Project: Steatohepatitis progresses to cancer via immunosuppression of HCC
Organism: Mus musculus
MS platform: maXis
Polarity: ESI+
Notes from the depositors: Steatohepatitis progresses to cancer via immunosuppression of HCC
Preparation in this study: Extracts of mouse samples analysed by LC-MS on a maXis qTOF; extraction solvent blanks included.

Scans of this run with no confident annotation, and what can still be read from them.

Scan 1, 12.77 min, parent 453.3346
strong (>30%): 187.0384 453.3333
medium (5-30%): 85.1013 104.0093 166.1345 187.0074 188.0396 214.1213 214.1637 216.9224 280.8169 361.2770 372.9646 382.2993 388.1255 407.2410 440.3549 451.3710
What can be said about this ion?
Tentative composition C30H45O3+. This scan alone may not settle the call.

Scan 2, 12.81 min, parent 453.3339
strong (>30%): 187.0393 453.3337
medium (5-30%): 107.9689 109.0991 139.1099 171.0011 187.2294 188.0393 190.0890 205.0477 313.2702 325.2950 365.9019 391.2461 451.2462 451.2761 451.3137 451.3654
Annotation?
Tentative composition C30H45O3+. This scan alone may not settle the call.

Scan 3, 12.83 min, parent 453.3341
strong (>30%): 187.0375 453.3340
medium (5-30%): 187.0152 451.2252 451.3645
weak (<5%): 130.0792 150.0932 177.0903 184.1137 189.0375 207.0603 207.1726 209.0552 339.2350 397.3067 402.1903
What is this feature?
Tentative composition C30H45O3+. This scan alone may not settle the call. Confidence 0.70.
Peak formulas, by exact mass: m/z 453.3340 C30H45O3+ precursor; m/z 397.3067 C27H41O2+; m/z 339.2350 C23H31O2+; m/z 207.1726 C14H23O+; m/z 187.0375 C11H7O3+; m/z 177.0903 C11H13O2+

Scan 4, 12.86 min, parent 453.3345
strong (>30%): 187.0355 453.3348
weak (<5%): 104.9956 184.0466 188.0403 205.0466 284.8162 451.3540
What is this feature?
Tentative composition C30H45O3+. This scan alone may not settle the call.

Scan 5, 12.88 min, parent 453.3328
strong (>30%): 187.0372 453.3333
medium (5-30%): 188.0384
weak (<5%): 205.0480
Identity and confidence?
Tentative composition C30H45O3+. This scan alone may not settle the call. Confidence 0.69.
Peak formulas, by exact mass: m/z 453.3333 C30H45O3+ precursor; m/z 187.0372 C11H7O3+

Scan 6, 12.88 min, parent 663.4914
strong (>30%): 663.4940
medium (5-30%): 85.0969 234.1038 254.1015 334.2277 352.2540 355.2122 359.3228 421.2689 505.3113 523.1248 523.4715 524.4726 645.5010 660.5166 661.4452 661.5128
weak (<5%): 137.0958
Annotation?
Tentative composition C36H72O8P+. This scan alone may not settle the call.

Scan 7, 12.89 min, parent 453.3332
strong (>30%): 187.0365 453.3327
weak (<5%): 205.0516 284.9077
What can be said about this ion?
Tentative composition C30H45O3+. This scan alone may not settle the call.

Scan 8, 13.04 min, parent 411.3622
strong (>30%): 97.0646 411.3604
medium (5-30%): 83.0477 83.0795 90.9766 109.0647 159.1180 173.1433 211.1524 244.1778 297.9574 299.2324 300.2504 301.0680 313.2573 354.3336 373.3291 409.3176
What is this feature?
Tentative composition C29H47O+. This scan alone may not settle the call.

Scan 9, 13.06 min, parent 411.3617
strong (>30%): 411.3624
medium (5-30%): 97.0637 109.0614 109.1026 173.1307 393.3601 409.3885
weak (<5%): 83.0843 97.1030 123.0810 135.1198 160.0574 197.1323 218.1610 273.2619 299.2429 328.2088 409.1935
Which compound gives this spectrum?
Tentative composition C29H47O+.

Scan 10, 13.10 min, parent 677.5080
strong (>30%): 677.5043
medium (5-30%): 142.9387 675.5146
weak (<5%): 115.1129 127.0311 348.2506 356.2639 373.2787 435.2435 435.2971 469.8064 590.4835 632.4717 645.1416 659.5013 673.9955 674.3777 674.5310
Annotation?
Composition C37H70N2NaO7+; not identified further. This scan alone may not settle the call.

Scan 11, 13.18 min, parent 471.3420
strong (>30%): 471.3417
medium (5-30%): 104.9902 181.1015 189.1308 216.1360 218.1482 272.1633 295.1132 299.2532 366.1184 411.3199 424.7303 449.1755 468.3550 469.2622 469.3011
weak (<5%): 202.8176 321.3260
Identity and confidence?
Precursor loses C2H4O2 to 411.3199. Formula: undetermined. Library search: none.

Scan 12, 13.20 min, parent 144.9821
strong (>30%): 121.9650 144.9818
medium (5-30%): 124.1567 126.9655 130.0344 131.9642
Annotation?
Tentative composition C2H7ClO3P+. Some main peaks are unassigned, so the spectrum may be mixed.

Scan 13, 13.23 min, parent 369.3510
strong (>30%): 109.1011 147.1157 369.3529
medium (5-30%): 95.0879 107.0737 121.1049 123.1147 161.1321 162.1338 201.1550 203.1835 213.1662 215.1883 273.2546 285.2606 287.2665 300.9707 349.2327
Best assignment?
Tentative composition C27H45+.

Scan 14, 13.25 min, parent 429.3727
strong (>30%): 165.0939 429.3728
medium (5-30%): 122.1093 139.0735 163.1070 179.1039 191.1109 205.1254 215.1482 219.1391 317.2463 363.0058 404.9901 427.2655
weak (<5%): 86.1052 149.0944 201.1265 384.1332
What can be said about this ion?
Tentative composition C29H49O2+.

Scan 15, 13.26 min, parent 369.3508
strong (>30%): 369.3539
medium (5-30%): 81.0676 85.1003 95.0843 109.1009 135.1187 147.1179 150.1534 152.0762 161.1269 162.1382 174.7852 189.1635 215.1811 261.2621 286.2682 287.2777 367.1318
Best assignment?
Tentative composition C27H45+.

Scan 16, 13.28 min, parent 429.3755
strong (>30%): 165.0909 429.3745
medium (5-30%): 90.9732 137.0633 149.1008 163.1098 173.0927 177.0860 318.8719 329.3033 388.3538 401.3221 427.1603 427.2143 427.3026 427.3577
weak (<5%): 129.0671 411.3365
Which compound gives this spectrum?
Composition C29H49O2+; not identified further. This scan alone may not settle the call.

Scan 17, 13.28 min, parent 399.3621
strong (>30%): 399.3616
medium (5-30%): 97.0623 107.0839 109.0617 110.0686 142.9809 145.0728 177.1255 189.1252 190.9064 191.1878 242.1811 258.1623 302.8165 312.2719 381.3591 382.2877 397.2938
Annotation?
Composition C28H47O+; not identified further. This scan alone may not settle the call.

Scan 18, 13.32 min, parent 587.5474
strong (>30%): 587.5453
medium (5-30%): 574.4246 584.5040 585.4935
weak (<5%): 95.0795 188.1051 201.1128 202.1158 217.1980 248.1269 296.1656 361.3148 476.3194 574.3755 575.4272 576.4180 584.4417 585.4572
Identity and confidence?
Composition C36H72N2NaO2+; not identified further. This ion alone may not settle the call.

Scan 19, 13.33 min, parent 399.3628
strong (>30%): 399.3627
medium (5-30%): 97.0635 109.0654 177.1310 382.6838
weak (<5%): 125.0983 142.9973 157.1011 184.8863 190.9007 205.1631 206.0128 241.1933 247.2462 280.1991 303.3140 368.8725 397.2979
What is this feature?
Likely formula C28H46O ([M+H]+, ion C28H47O+).

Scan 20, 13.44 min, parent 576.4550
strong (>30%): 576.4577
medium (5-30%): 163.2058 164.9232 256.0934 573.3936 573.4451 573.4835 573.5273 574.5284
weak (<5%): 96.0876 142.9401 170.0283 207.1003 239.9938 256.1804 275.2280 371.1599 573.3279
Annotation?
Tentative composition C33H63NNaO5+. This ion alone may not settle the call.

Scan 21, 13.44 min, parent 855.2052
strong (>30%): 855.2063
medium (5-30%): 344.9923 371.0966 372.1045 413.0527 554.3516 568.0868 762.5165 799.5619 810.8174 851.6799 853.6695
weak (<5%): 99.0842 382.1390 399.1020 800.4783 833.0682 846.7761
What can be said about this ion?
Tentative composition C42H40NaO18+. This scan alone may not settle the call.

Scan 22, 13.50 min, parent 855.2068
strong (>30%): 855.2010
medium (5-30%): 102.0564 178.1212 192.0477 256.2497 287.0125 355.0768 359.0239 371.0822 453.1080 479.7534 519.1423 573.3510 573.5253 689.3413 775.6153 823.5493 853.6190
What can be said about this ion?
Tentative composition C42H40NaO18+. This scan alone may not settle the call.

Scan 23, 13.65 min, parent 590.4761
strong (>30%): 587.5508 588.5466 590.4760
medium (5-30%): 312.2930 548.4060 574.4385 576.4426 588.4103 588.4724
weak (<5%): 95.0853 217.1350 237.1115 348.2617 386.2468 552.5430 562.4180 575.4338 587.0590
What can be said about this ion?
Tentative composition C36H64NO5+. This scan alone may not settle the call. Some main peaks are unassigned, so the spectrum may be mixed.

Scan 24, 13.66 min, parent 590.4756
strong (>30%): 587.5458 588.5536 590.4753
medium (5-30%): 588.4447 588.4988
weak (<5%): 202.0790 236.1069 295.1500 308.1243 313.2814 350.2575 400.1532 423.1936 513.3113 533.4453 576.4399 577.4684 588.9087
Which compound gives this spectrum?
Tentative composition C36H64NO5+. This scan alone may not settle the call.

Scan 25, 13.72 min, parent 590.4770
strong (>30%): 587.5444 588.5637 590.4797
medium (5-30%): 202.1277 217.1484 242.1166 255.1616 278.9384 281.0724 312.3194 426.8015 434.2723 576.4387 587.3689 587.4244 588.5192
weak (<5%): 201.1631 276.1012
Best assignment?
Tentative composition C36H64NO5+. This scan alone may not settle the call. Some main peaks are unassigned, so the spectrum may be mixed.
